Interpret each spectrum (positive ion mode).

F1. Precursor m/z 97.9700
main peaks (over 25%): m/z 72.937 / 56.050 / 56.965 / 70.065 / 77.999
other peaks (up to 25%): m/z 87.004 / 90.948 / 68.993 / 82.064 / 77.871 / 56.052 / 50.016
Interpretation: Likely inorganic or metal-containing ion. A better scan would help confirm this. Retention 881 s.

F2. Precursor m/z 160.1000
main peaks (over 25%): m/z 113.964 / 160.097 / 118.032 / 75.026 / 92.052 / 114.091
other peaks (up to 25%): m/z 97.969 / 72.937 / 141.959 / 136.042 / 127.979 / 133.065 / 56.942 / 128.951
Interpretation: Formula: undetermined. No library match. Retention 885 s.

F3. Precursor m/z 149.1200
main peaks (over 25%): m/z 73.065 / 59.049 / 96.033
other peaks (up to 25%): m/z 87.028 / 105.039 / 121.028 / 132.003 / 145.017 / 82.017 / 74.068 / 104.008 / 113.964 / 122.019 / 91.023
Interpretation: Formula: undetermined. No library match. Retention 880 s.

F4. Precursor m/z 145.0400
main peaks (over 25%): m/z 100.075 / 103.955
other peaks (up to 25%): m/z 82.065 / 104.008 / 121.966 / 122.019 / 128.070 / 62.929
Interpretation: By mass alone: 82.065 C5H8N+. Formula: undetermined. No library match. Retention 887 s.

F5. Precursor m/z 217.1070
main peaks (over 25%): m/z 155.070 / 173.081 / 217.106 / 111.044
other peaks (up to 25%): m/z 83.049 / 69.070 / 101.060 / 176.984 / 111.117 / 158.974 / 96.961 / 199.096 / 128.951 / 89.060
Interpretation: Tentatively Lactone G (AA-DEG), O=C1CCCCC(=O)OCCOCCO1 (C10H16O5, [M+H]+). Retention 900 s.
Annotated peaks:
  m/z 69.070 C5H9+
  m/z 83.049 C5H7O+
  m/z 89.060 C4H9O2+
  m/z 101.060 C5H9O2+
  m/z 111.044 C6H7O2+
  m/z 111.117 C8H15+
  m/z 155.070 C8H11O3+ loss of C2H6O2
  m/z 173.081 C8H13O4+ loss of C2H4O
  m/z 199.096 C10H15O4+ loss of H2O
  m/z 217.106 precursor
Candidates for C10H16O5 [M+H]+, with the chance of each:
  59% Lactone G (AA-DEG), O=C1CCCCC(=O)OCCOCCO1
  41% not listed

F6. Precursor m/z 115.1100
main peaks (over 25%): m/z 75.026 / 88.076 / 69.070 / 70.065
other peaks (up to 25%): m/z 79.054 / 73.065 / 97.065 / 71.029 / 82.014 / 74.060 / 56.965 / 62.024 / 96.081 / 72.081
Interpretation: By mass alone: 73.065 C4H9O+, 72.081 C4H10N+, 70.065 C4H8N+, 69.070 C5H9+. Formula: undetermined. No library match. Retention 900 s.

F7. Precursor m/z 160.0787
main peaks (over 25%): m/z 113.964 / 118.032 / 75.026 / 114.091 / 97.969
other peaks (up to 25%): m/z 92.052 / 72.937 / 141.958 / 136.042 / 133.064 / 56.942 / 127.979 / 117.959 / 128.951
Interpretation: Precursor loses C3H6 to 118.032. By mass alone: 114.091 C6H12NO+. Formula: undetermined. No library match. Retention 890 s.

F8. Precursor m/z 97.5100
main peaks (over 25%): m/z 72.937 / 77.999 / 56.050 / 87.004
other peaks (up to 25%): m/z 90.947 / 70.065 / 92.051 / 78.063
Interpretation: Formula: undetermined. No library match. Retention 881 s.

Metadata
Organisms in the study include: Bacteria, Fungi
Acquired on: Q Exactive Plus
Sample metadata: material: wood shavings extract; extract: 50% methanol soak; method: reverse phase LC-MS/MS, Q Exactive Plus
Data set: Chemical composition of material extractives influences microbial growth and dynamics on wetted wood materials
Tags: metabolomics, built environment, wood
